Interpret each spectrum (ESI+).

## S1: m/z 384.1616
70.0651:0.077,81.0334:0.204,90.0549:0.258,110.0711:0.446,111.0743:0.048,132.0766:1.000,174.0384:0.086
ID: Low-mass fragments fit 110.0711 C5H8N3+, 90.0549 C3H8NO2+, 81.0334 C5H5O+, 70.0651 C4H8N+. Often a marker: 110.0711 (histidine immonium); isomers are possible. No formula scored well. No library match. Retention time: 1.1 min.

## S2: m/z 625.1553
155.0311:0.273 (C5H8NaO4+),287.0733:1.000 (C10H16NaO8+),305.0849:0.183,419.1151:0.924 (C15H24NaO12+),437.1257:0.184 (C15H26NaO13+),625.1566:0.505 (C22H34NaO19+ (precursor))
ID: Likely formula C22H34O19 ([M+Na]+, ion C22H34NaO19+). Likely class: Organooxygen compounds. (p = 0.82). Retention time: 1.1 min.
Chance of each structure for C22H34O19 [M+Na]+: Ribocitrin, O=C(O)CCC(CC(=O)O)(OC1OC(CO)C(OC2OC(CO)C(O)C2OC2OC(CO)C(O)C2O)C1O)C(=O)O (46%); O=C(O)CCC(CC(=O)O)(OC1OC(CO)C(OC2OC(CO)C(O)C2O)C1OC1OC(CO)C(O)C1O)C(=O)O (18%); other (36%)

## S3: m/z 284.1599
70.0650:1.000 (C4H8N+),116.0703:0.410 (C5H10NO2+),141.1019:0.293 (C7H13N2O+),152.0563:0.083,169.0968:0.335 (C8H13N2O2+),187.1074:0.109 (C8H15N2O3+),284.1600:0.077 (C13H22N3O4+ (precursor))
ID: Likely Pro-Ala-Pro, CC(NC(=O)C1CCCN1)C(=O)N1CCCC1C(=O)O or a close isomer (C13H21N3O4, [M+H]+). (p = 0.73). Retention time: 1.2 min.
Chance of each structure for C13H21N3O4 [M+H]+: Pro-Ala-Pro, CC(NC(=O)C1CCCN1)C(=O)N1CCCC1C(=O)O (73%); Ala-Pro-Pro, CC(N)C(=O)N1CCCC1C(=O)N1CCCC1C(=O)O (4%); other (23%)

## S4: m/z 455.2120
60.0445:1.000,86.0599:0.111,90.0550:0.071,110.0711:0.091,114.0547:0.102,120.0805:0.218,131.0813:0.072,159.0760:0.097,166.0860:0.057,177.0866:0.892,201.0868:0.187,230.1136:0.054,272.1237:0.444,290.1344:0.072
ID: Low-mass fragments fit 159.0760 C6H11N2O3+, 131.0813 C5H11N2O2+, 120.0805 C8H10N+, 114.0547 C5H8NO2+, 110.0711 C5H8N3+, 90.0550 C3H8NO2+, 86.0599 C4H8NO+, 60.0445 C2H6NO+. Often a marker: 120.0805 (phenylalanine immonium); isomers are possible. Ranked ion formulas (unconfirmed): C20H31N4O8+, score 0.18. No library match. Retention time: 1.3 min.

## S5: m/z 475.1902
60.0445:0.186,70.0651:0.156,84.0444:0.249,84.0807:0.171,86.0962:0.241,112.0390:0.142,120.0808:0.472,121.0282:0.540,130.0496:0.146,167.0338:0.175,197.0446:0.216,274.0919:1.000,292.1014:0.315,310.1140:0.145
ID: Low-mass fragments fit 130.0496 C5H8NO3+, 120.0808 C8H10N+, 112.0390 C5H6NO2+, 86.0962 C5H12N+, 84.0807 C5H10N+, 84.0444 C4H6NO+, 70.0651 C4H8N+, 60.0445 C2H6NO+. Often a marker: 120.0808 (phenylalanine immonium), 86.0962 (leucine or isoleucine immonium), 84.0807 (lysine or pipecolate immonium); isomers are possible. Ranked ion formulas (unconfirmed): C20H31N2O11+, score 0.23. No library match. Retention time: 1.3 min.

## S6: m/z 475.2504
72.0807:1.000 (C4H10N+),74.0599:0.500 (C3H8NO+),83.0602:0.410 (C4H7N2+),84.0443:0.392 (C4H6NO+),110.0601:0.178 (C6H8NO+),154.0973:0.531 (C7H12N3O+),155.0813:0.310 (C7H11N2O2+),173.1282:0.320 (C8H17N2O2+),182.0923:0.289 (C8H12N3O2+),183.0759:0.229 (C8H11N2O3+),200.1023:0.317 (C8H14N3O3+),201.1230:0.167 (C9H17N2O3+),301.1512:0.232 (C14H23NO6+•),457.2387:0.278 (C19H33N6O7+)
ID: Tentatively CC(NC(=O)C(N)CCC(N)=O)C(=O)NC(C(=O)NC(C(=O)NCC(=O)O)C(C)C)C(C)O or a related isomer (C19H34N6O8, [M+H]+). (p = 0.52). Retention time: 1.6 min.
Chance of each structure for C19H34N6O8 [M+H]+: CC(NC(=O)C(N)CCC(N)=O)C(=O)NC(C(=O)NC(C(=O)NCC(=O)O)C(C)C)C(C)O (29%); other (71%)

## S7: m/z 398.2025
60.0446:0.061 (C2H6NO+),83.0603:0.078 (C4H7N2+),84.0443:0.047 (C4H6NO+),93.0444:0.051 (C5H5N2+),110.0711:1.000 (C5H8N3+),136.0756:0.078 (C8H10NO+),176.0814:0.068 (C9H10N3O+),182.0811:0.044 (C9H12NO3+),194.0920:0.053 (C9H12N3O2+),239.1136:0.064 (C10H15N4O3+),249.0973:0.047 (C11H13N4O3+),267.1082:0.181 (C11H15N4O4+),269.1127:0.073 (C12H17N2O5+),398.2025:0.193 (C17H28N5O6+ (precursor))
ID: Likely formula C17H27N5O6 ([M+H]+, ion C17H28N5O6+). Likely class: Polypeptides. (p = 0.98). Retention time: 1.6 min.
Chance of each structure for C17H27N5O6 [M+H]+: CCC(C)C(NC(=O)C(CCC(=O)O)NC(=O)C(N)Cc1cnc[nH]1)C(=O)O (8%); CC(C)CC(NC(=O)C(CCC(=O)O)NC(=O)C(N)Cc1cnc[nH]1)C(=O)O (6%); other (86%)

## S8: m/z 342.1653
70.0651:1.000 (C4H8N+),84.0443:0.065 (C4H6NO+),84.0807:0.051 (C5H10N+),110.0712:0.050 (C5H8N3+),116.0703:0.125 (C5H10NO2+),199.1074:0.159 (C9H15N2O3+),227.1021:0.376 (C10H15N2O4+),243.9775:0.042,342.1652:0.075 (C15H24N3O6+ (precursor))
ID: Likely Pro-Glu-Pro, O=C(O)CCC(NC(=O)C1CCCN1)C(=O)N1CCCC1C(=O)O or a close isomer (C15H23N3O6, [M+H]+). (p = 0.72). Retention time: 1.7 min.
Chance of each structure for C15H23N3O6 [M+H]+: Pro-Glu-Pro, O=C(O)CCC(NC(=O)C1CCCN1)C(=O)N1CCCC1C(=O)O (72%); other (28%)

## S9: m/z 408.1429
56.0497:0.279 (C3H6N+),61.0108:0.077 (C2H5S+),84.0443:1.000 (C4H6NO+),102.0548:0.403 (C4H8NO2+),104.0527:0.318 (C4H10NS+),133.0317:0.161 (C5H9O2S+),150.0581:0.736 (C5H12NO2S+),167.0811:0.170 (C8H11N2O2+),195.0763:0.110 (C9H11N2O3+),213.0866:0.179 (C9H13N2O4+),231.0968:0.113 (C9H15N2O5+),241.0818:0.150 (C10H13N2O5+),259.0916:0.125 (C10H15N2O6+),261.0907:0.089 (C10H17N2O4S+)
ID: Tentatively Glu-Glu-Met, CSCCC(NC(=O)C(CCC(=O)O)NC(=O)C(N)CCC(=O)O)C(=O)O or a related isomer (C15H25N3O8S, [M+H]+). (p = 0.52). Retention time: 1.7 min.
Chance of each structure for C15H25N3O8S [M+H]+: Glu-Glu-Met, CSCCC(NC(=O)C(CCC(=O)O)NC(=O)C(N)CCC(=O)O)C(=O)O (32%); other (68%)

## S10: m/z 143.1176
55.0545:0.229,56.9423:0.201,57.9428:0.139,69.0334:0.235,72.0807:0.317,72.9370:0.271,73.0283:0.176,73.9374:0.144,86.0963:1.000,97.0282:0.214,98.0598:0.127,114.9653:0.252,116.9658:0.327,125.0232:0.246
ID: Composition C7H15N2O+; not identified further. Retention time: 1.8 min.

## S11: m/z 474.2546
70.0650:0.108 (C4H8N+),72.0807:0.626 (C4H10N+),84.0443:0.442 (C4H6NO+),86.0963:1.000 (C5H12N+),102.0548:0.077 (C4H8NO2+),133.0607:0.207 (C4H9N2O3+),181.0607:0.100 (C8H9N2O3+),185.1647:0.424 (C10H21N2O+),213.1591:0.249 (C11H21N2O2+),227.0659:0.223 (C9H11N2O5+),244.0926:0.518 (C9H14N3O5+),262.1031:0.272 (C9H16N3O6+),342.2016:0.066 (C16H28N3O5+),474.2560:0.064 (C20H36N5O8+ (precursor))
ID: Likely formula C20H35N5O8 ([M+H]+, ion C20H36N5O8+). (p = 0.77). Retention time: 1.9 min.

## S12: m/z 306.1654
60.0446:1.000 (C2H6NO+),70.0651:0.092 (C4H8N+),72.0806:0.101 (C4H10N+),74.0599:0.137 (C3H8NO+),84.0443:0.208 (C4H6NO+),86.0963:0.742 (C5H12N+),102.0548:0.522 (C4H8NO2+),129.0656:0.246 (C5H9N2O2+),132.1017:0.462 (C6H14NO2+),147.0762:0.606 (C5H11N2O3+),173.1281:0.094 (C8H17N2O2+),175.0710:0.676 (C6H11N2O4+),219.1334:0.268 (C9H19N2O4+),288.1550:0.137 (C12H22N3O5+)
ID: Tentatively Ser-Ser-Ile, CCC(C)C(NC(=O)C(CO)NC(=O)C(N)CO)C(=O)O or a related isomer (C12H23N3O6, [M+H]+). (p = 0.52). Retention time: 2.0 min.
Chance of each structure for C12H23N3O6 [M+H]+: Ser-Ser-Leu, CC(C)CC(NC(=O)C(CO)NC(=O)C(N)CO)C(=O)O (30%); Ser-Ser-Ile, CCC(C)C(NC(=O)C(CO)NC(=O)C(N)CO)C(=O)O (17%); other (53%)

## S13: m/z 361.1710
70.0287:0.286 (C3H4NO+),70.0651:0.259 (C4H8N+),72.0807:0.193 (C4H10N+),86.0963:1.000 (C5H12N+),87.0552:0.383 (C3H7N2O+),88.0391:0.600 (C3H6NO2+),98.0235:0.242 (C4H4NO2+),132.1014:0.152 (C6H14NO2+),143.0447:0.191 (C5H7N2O3+),166.0865:0.165 (C9H12NO2+),185.0554:0.249 (C7H9N2O4+),202.0820:0.243 (C7H12N3O4+),230.0770:0.571 (C8H12N3O5+),298.1399:0.163 (C13H20N3O5+)
ID: Likely formula C14H24N4O7 ([M+H]+, ion C14H25N4O7+). (p = 1.00). Retention time: 2.3 min.
Chance of each structure for C14H24N4O7 [M+H]+: Asn-Asp-Ile, CCC(C)C(NC(=O)C(CC(=O)O)NC(=O)C(N)CC(N)=O)C(=O)O (30%); Asn-Asp-Leu, CC(C)CC(NC(=O)C(CC(=O)O)NC(=O)C(N)CC(N)=O)C(=O)O (3%); other (67%)

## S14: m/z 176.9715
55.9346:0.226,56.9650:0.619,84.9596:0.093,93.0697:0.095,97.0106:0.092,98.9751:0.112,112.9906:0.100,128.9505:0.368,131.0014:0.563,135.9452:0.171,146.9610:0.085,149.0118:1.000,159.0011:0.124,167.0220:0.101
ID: Reads as inorganic or metal-containing ion. (p = 0.80). Retention time: 2.3 min.

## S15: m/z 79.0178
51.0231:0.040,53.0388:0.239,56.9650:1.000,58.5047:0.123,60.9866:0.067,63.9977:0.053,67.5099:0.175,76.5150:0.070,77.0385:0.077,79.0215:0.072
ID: Composition C5H3O+; not identified further. Possibly formed in the source. Some main peaks are unassigned, so the spectrum may be mixed. Retention time: 2.3 min.

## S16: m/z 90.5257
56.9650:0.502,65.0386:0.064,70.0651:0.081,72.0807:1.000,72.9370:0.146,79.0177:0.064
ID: No formula scored well. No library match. Retention time: 2.4 min.

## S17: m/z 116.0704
70.0651:1.000 (C4H8N+ pyrrolinium (proline/pyrrolidine immonium)),74.0600:0.048 (C3H8NO+),88.0755:0.056 (C4H10NO+),116.0704:0.222 (C5H10NO2+ (precursor))
ID: [M+H]+ of C5H9NO2, probably Proline, O=C(O)C1CCCN1. (p = 0.79). Retention time: 2.4 min.
Chance of each structure for C5H9NO2 [M+H]+: Proline, O=C(O)C1CCCN1 (79%); other (21%)

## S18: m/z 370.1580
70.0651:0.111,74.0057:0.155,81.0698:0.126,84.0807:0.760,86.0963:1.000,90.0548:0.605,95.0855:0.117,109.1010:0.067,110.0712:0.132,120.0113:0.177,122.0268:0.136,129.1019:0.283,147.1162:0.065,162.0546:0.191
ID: Low-mass fragments fit 147.1162 C11H15+, 129.1019 C6H13N2O+, 110.0712 C5H8N3+, 109.1010 C8H13+, 95.0855 C7H11+, 90.0548 C3H8NO2+, 86.0963 C5H12N+, 84.0807 C5H10N+, 81.0698 C6H9+, 70.0651 C4H8N+. Often a marker: 86.0963 (leucine or isoleucine immonium), 84.0807 (lysine or pipecolate immonium); isomers are possible. Ranked ion formulas (unconfirmed): C20H24N3O2S+, score 0.31. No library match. Retention time: 2.5 min.

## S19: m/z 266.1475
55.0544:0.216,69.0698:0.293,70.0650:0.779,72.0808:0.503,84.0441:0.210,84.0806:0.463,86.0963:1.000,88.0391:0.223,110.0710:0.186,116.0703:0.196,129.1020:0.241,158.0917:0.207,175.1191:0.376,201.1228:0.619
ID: Low-mass fragments fit 158.0917 C6H12N3O2+, 129.1020 C6H13N2O+, 116.0703 C5H10NO2+, 110.0710 C5H8N3+, 88.0391 C3H6NO2+, 86.0963 C5H12N+, 84.0806 C5H10N+, 84.0441 C4H6NO+, 72.0808 C4H10N+, 70.0650 C4H8N+, 69.0698 C5H9+, 55.0544 C4H7+. Often a marker: 110.0710 (histidine immonium), 86.0963 (leucine or isoleucine immonium), 84.0806 (lysine or pipecolate immonium); isomers are possible. No formula scored well. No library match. Retention time: 2.5 min.

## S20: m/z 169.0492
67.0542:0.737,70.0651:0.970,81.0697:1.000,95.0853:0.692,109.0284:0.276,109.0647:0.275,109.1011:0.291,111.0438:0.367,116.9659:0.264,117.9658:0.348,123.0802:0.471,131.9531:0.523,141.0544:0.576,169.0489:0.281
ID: Losses from the precursor: CO to 141.0544, C2H4O2 to 109.0284. Low-mass fragments fit 141.0544 C7H9O3+, 111.0438 C6H7O2+, 109.0647 C7H9O+, 109.0284 C6H5O2+, 81.0697 C6H9+, 67.0542 C5H7+. No formula scored well. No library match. Retention time: 2.6 min.

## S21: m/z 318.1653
69.0699:0.051 (C5H9+),70.0651:0.201 (C4H8N+),72.0807:0.292 (C4H10N+),84.0443:0.066 (C4H6NO+),86.0963:1.000 (C5H12N+),185.1646:0.207 (C10H21N2O+),189.1232:0.081 (C8H17N2O3+),201.1234:0.102 (C9H17N2O3+),213.1595:0.109 (C11H21N2O2+),229.1180:0.064 (C10H17N2O4+)
ID: Tentatively Ile-Asp-Ala, CCC(C)C(N)C(=O)NC(CC(=O)O)C(=O)NC(C)C(=O)O or a related isomer (C13H23N3O6, [M+H]+). (p = 0.52). Retention time: 2.6 min.
Chance of each structure for C13H23N3O6 [M+H]+: Ile-Asp-Ala, CCC(C)C(N)C(=O)NC(CC(=O)O)C(=O)NC(C)C(=O)O (43%); Leu-Asp-Ala, CC(C)CC(N)C(=O)NC(CC(=O)O)C(=O)NC(C)C(=O)O (9%); other (48%)

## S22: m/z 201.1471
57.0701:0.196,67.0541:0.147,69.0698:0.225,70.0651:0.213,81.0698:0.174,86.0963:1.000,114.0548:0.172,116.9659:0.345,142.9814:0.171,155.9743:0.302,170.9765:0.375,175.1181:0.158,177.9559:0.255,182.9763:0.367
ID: Low-mass fragments fit 81.0698 C6H9+, 69.0698 C5H9+, 67.0541 C5H7+, 57.0701 C4H9+. No formula scored well. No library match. Retention time: 2.6 min.

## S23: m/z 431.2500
70.0651:0.332 (C4H8N+),72.0807:0.403 (C4H10N+),84.0443:0.087 (C4H6NO+),84.0807:0.084 (C5H10N+),86.0962:1.000 (C5H12N+),102.0548:0.051 (C4H8NO2+),120.0805:0.084 (C8H10N+),132.1016:0.053 (C6H14NO2+),143.1176:0.049 (C7H15N2O+),159.1124:0.078 (C7H15N2O2+),173.1282:0.079 (C8H17N2O2+),201.1229:0.085 (C9H17N2O3+),231.1699:0.057 (C11H23N2O3+),245.1856:0.084 (C12H25N2O3+)
ID: Tentatively CCC(C)C(N)C(=O)NC(C)C(=O)NC(C(=O)NC(CCC(=O)O)C(=O)O)C(C)C or a related isomer (C19H34N4O7, [M+H]+). (p = 0.51). Retention time: 2.9 min.

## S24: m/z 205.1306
113.9634:0.077,118.0649:0.079 (C8H8N+),132.0807:0.023 (C9H10N+),144.0804:0.036,145.1009:0.026,146.0597:0.207,159.0913:0.023,178.1199:0.521 (C9H17NNaO+),188.0703:0.221,205.1309:1.000 (C10H18N2NaO+ (precursor))
ID: Best ion formula, uncertain: C10H18N2NaO+. (p = 0.77). Retention time: 3.0 min.

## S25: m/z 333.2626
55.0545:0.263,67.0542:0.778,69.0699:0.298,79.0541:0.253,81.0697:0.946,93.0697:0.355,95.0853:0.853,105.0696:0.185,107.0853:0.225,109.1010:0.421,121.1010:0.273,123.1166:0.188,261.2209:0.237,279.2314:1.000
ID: Losses from the precursor: 3 H2O to 279.2314. Low-mass fragments fit 123.1166 C9H15+, 121.1010 C9H13+, 109.1010 C8H13+, 107.0853 C8H11+, 105.0696 C8H9+, 95.0853 C7H11+, 93.0697 C7H9+, 81.0697 C6H9+, 79.0541 C6H7+, 69.0699 C5H9+, 67.0542 C5H7+, 55.0545 C4H7+. No formula scored well. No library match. Retention time: 3.1 min.

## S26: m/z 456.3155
59.0493:0.323 (C3H7O+),60.0809:0.167,67.0542:0.082 (C5H7+),69.0698:0.047 (C5H9+),79.0541:0.061 (C6H7+),81.0697:0.097 (C6H9+),85.0282:1.000 (C4H5O2+),93.0697:0.081 (C7H9+),95.0853:0.077 (C7H11+),107.0852:0.049 (C8H11+),121.1009:0.094 (C9H13+),131.0700:0.243 (C6H11O3+),135.1165:0.062 (C10H15+),277.2157:0.060 (C18H29O2+)
ID: Best ion formula, uncertain: C21H46NO9+. This ion alone may not settle the call. (p = 0.86). Retention time: 3.1 min.

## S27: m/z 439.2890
59.0493:1.000 (C3H7O+),70.0651:0.074,72.0807:0.046,81.0698:0.046 (C6H9+),86.0962:0.063,95.0854:0.045 (C7H11+),103.0752:0.083 (C5H11O2+),105.0697:0.041 (C8H9+),117.0907:0.043 (C6H13O2+),131.0701:0.567 (C6H11O3+),149.0959:0.154 (C10H13O+),189.1271:0.040 (C13H17O+)
ID: Likely formula C21H42O9 ([M+H]+, ion C21H43O9+). (p = 0.88). Retention time: 3.1 min.
Chance of each structure for C21H42O9 [M+H]+: CC(O)COC(C)COC(C)COC(C)COC(C)COC(C)COC(C)C(=O)O (in silico) (15%); CC(O)COC(C)COC(C)COC(C)COC(C)COC(C)COCCC(=O)O (9%); other (76%)

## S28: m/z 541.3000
59.0493:0.156 (C3H7O+),70.0651:0.422 (C4H8N+),86.0963:0.235 (C5H12N+),116.0704:0.318 (C5H10NO2+),120.0806:0.472 (C8H10N+),122.0598:0.153 (C7H8NO+),138.0911:1.000 (C8H12NO+),140.1068:0.257 (C8H14NO+),207.1489:0.186 (C12H19N2O+),251.1749:0.520 (C14H23N2O2+),263.1386:0.195 (C14H19N2O3+),279.1697:0.349 (C15H23N2O3+),426.2374:0.342 (C24H32N3O4+),541.2950:0.173 (C29H41N4O6+ (precursor))
ID: Likely formula C29H40N4O6 ([M+H]+, ion C29H41N4O6+). (p = 0.72). Retention time: 3.1 min.

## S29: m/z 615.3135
70.0651:0.167 (C4H8N+),72.0808:0.069 (C4H10N+),83.0490:0.065 (C5H7O+),84.0808:0.043 (C5H10N+),86.0963:0.131 (C5H12N+),146.0574:0.121 (C7H9NNaO+),188.0686:0.061,190.0841:0.052 (C9H13NNaO2+),202.0835:0.596 (C10H13NNaO2+),299.1380:0.086 (C17H19N2O3+),313.1518:1.000 (C16H22N2NaO3+),325.1516:0.395 (C17H22N2NaO3+),490.2295:0.043 (C26H33N3NaO5+),615.3127:0.277 (C33H44N4NaO6+ (precursor))
ID: Tentatively Urobilinogen, CCC1=C(C)C(Cc2[nH]c(Cc3[nH]c(CC4NC(=O)C(C)=C4CC)c(C)c3CCC(=O)O)c(CCC(=O)O)c2C)NC1=O (C33H44N4O6, [M+Na]+). (p = 0.54). Retention time: 3.1 min.
Chance of each structure for C33H44N4O6 [M+Na]+: Urobilinogen, CCC1=C(C)C(Cc2[nH]c(Cc3[nH]c(CC4NC(=O)C(C)=C4CC)c(C)c3CCC(=O)O)c(CCC(=O)O)c2C)NC1=O (54%); CCC1=C(C)C(Cc2[nH]c(Cc3[nH]c(CC4NC(=O)C(CC)=C4C)c(C)c3CCC(=O)O)c(CCC(=O)O)c2C)NC1=O (10%); other (36%)

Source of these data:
Mass spectrometer: Q Exactive
Sample metadata: method: reverse phase C8, positive ESI, Q Exactive Plus, ddMS2; run type: pooled QC
Project: Mice GIMap Large-Intestine Positive
Accession: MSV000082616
